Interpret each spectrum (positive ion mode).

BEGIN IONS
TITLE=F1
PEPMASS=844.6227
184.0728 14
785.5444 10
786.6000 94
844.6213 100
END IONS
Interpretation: Tentative composition C48H88NNaO7P+. Another ion of the same compound would help confirm this. RT 7.1 min.

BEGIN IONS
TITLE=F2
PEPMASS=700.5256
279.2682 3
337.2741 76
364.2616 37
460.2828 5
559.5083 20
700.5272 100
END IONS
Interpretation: A weak lead: PE O-34:3, C39H74NO7P, [M+H]+. RT 6.7 min.
Peaks: 279.2682 C19H35O+; 337.2741 C21H37O3+; 460.2828 C23H43NO6P+; 559.5083 C37H67O3+; 700.5272 C39H75NO7P+ precursor

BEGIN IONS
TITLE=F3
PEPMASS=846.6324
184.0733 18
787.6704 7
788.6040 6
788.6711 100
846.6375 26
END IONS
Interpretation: Tentative composition C48H90NNaO7P+. A better scan would help confirm this. Much of the strong signal is not assigned to this ion. RT 7.7 min.

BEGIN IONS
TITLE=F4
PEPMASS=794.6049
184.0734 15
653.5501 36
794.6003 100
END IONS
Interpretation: A weak lead: PC O-38:5, C46H84NO7P, [M+H]+. RT 7.0 min.
Peaks: 184.0734 C5H15NO4P+; 794.6003 C46H85NO7P+ precursor

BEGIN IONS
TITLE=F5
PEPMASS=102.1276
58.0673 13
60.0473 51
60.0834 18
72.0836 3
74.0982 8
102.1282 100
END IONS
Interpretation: Tentative composition C6H16N+. RT 7.5 min.

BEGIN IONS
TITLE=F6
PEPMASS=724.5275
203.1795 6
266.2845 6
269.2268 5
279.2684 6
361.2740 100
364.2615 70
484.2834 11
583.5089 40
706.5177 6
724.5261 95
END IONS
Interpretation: A weak lead: PE O-36:5, C41H74NO7P, [M+H]+. RT 6.6 min.
Peaks: 203.1795 C15H23+; 266.2845 C18H36N+; 269.2268 C20H29+; 279.2684 C19H35O+; 361.2740 C23H37O3+; 484.2834 C25H43NO6P+; 583.5089 C39H67O3+; 706.5177 C41H73NO6P+ (H2O lost); 724.5261 C41H75NO7P+ precursor

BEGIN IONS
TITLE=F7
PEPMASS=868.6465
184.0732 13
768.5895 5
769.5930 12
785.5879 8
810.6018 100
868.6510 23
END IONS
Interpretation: Tentative composition C49H91NO9P+. Another ion of the same compound would help confirm this. RT 6.6 min.
Peaks: 184.0732 C5H15NO4P+; 768.5895 C44H83NO7P+; 769.5930 C48H82O5P+ (CH9NO4 lost); 810.6018 C46H85NO8P+ (C3H6O lost); 868.6510 C49H91NO9P+ precursor

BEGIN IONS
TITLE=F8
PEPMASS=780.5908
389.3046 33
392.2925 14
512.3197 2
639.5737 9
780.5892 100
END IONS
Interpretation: A weak lead: PE O-40:5, C45H82NO7P, [M+H]+. RT 7.7 min.
Peaks: 389.3046 C25H41O3+; 639.5737 C43H75O3+; 780.5892 C45H83NO7P+ precursor

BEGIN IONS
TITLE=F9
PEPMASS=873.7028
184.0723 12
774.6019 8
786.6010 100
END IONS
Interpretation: Likely formula C49H94NO8P ([M+NH4]+, ion C49H98N2O8P+). Likely class: Glycerophospholipids. RT 6.9 min.
Peaks: 184.0723 C5H15NO4P+; 774.6019 C43H85NO8P+ (C6H13N lost); 786.6010 C44H85NO8P+ (C5H13N lost)

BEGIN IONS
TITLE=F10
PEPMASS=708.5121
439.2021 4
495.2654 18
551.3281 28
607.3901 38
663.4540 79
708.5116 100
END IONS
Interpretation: Precursor loses C2H7N to 663.4540. Candidate ion formulas, none certain: C44H71NO4P+ (score 0.11, explains 97%). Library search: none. RT 7.6 min.

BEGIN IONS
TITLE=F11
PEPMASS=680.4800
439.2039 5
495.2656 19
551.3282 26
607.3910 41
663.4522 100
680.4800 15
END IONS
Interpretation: [M+NH4]+ of C42H63O4P, probably Tris(2,4-di-tert-butylphenyl)phosphate, CC(C)(C)c1ccc(OP(=O)(Oc2ccc(C(C)(C)C)cc2C(C)(C)C)Oc2ccc(C(C)(C)C)cc2C(C)(C)C)c(C(C)(C)C)c1. Likely class: Organic phosphoric acids and derivatives. RT 7.6 min.
Candidates for C42H63O4P [M+NH4]+, with the chance of each: Tris(2,4-di-tert-butylphenyl)phosphate, CC(C)(C)c1ccc(OP(=O)(Oc2ccc(C(C)(C)C)cc2C(C)(C)C)Oc2ccc(C(C)(C)C)cc2C(C)(C)C)c(C(C)(C)C)c1 (0.73); tris(3,5-ditert-butylphenyl) phosphate, CC(C)(C)c1cc(OP(=O)(Oc2cc(C(C)(C)C)cc(C(C)(C)C)c2)Oc2cc(C(C)(C)C)cc(C(C)(C)C)c2)cc(C(C)(C)C)c1 (0.04); none of these (0.23)
Peaks: 439.2039 C26H32O4P+; 495.2656 C30H40O4P+; 551.3282 C34H48O4P+; 607.3910 C38H56O4P+ (C4H11N lost); 663.4522 C42H64O4P+ (NH3 lost); 680.4800 C42H67NO4P+ precursor

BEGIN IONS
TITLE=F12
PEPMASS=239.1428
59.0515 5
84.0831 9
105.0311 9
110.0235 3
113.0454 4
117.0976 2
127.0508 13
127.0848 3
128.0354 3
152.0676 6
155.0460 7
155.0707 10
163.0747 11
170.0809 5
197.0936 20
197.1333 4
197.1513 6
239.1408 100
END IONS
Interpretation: Formula: undetermined. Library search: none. RT 7.6 min.

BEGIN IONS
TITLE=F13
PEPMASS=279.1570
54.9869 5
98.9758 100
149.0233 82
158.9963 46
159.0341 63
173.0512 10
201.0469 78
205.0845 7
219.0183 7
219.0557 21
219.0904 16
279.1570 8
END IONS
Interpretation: Likely calcium adduct ion: CaC10H27N2O4+. RT 7.5 min.

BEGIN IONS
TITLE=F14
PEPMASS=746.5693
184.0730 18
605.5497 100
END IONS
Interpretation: Composition C41H81NO8P+; not identified further. Likely class: Glycerophospholipids. RT 7.4 min.
Peaks: 184.0730 C5H15NO4P+; 605.5497 C39H73O4+

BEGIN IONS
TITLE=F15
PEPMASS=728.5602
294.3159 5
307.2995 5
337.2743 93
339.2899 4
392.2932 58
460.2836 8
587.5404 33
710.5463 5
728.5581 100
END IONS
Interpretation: A weak lead: PE O-36:3, C41H78NO7P, [M+H]+. RT 7.3 min.
Peaks: 294.3159 C20H40N+; 307.2995 C21H39O+; 337.2743 C21H37O3+; 339.2899 C21H39O3+; 460.2836 C23H43NO6P+; 587.5404 C39H71O3+; 710.5463 C41H77NO6P+ (H2O lost); 728.5581 C41H79NO7P+ precursor

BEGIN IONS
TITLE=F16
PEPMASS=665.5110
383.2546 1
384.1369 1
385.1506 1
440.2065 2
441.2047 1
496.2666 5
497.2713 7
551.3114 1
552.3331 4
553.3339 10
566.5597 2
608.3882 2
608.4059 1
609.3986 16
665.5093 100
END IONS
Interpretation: Composition C41H70NaO5+; not identified further. Another ion of the same compound would help confirm this. RT 7.6 min.

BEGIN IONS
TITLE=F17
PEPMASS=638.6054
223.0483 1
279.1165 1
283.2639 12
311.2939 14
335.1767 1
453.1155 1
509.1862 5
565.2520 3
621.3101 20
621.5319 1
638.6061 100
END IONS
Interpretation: Tentative composition C40H80NO4+. RT 7.2 min.

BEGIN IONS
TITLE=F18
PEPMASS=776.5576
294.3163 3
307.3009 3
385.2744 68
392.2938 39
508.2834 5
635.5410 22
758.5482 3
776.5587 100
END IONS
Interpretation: A weak lead: PE O-40:7, C45H78NO7P, [M+H]+. RT 7.1 min.
Peaks: 294.3163 C20H40N+; 307.3009 C21H39O+; 385.2744 C25H37O3+; 508.2834 C27H43NO6P+; 635.5410 C43H71O3+; 758.5482 C45H77NO6P+ (H2O lost); 776.5587 C45H79NO7P+ precursor

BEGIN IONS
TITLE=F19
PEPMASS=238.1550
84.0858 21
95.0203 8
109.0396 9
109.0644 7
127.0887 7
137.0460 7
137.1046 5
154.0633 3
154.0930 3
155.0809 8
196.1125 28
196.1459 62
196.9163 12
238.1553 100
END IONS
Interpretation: Tentative composition C12H20N3O2+. A better scan would help confirm this. RT 7.6 min.

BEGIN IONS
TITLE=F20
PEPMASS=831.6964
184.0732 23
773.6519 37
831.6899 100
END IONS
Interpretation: Likely the lipid SM 42:1;O3 (C47H95N2O7P, [M+H]+). A better scan would help confirm this. RT 7.5 min.
Peaks: 184.0732 C5H15NO4P+; 773.6519 C44H90N2O6P+ (C3H6O lost); 831.6899 C47H96N2O7P+ precursor

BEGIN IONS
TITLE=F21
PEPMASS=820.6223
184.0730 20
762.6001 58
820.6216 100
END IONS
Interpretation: Tentative composition C48H87NO7P+. A better scan would help confirm this. RT 7.1 min.

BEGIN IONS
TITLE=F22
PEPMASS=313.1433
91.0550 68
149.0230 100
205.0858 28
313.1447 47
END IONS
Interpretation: [M+H]+ of C19H20O4; probably Benzyl butyl phthalate, CCCCOC(=O)c1ccccc1C(=O)OCc1ccccc1 or a near isomer. Likely class: Benzene and substituted derivatives. RT 7.4 min.
Candidates for C19H20O4 [M+H]+, with the chance of each: Benzyl butyl phthalate, CCCCOC(=O)c1ccccc1C(=O)OCc1ccccc1 (0.45); none of these (0.55)
Peaks: 91.0550 C7H7+; 149.0230 C8H5O3+; 205.0858 C12H13O3+; 313.1447 C19H21O4+ precursor

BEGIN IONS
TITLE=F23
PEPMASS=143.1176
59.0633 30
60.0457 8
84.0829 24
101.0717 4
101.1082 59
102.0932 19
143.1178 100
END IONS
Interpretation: Tentative composition C7H15N2O+. Another ion of the same compound would help confirm this. RT 7.6 min.

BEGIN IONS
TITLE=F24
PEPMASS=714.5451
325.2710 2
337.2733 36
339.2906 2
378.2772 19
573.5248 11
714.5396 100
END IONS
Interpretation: Tentative composition C40H77NO7P+. RT 6.9 min.
Peaks: 337.2733 C21H37O3+; 339.2906 C21H39O3+; 573.5248 C38H69O3+; 714.5396 C40H77NO7P+ precursor

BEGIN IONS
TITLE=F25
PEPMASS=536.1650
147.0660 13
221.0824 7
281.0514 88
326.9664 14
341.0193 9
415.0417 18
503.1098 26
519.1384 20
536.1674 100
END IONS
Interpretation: Reads as siloxane background ion. RT 6.8 min.

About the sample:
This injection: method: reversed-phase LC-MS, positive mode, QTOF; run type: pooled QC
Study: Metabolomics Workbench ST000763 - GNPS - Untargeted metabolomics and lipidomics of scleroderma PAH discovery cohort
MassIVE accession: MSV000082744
